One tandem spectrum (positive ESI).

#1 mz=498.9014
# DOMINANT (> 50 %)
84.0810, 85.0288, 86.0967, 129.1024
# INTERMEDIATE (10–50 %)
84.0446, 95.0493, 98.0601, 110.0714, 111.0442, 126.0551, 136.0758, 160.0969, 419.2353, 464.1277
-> Likely inorganic or metal-containing ion. This scan alone may not settle the call. It comes off at 40 s.

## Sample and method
Source given for the study: Ocean Environmental Samples
Acquired on: Q Exactive
Study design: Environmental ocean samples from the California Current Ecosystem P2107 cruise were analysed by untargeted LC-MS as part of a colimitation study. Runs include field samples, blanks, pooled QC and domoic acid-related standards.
Run details: method: Q Exactive
Dataset: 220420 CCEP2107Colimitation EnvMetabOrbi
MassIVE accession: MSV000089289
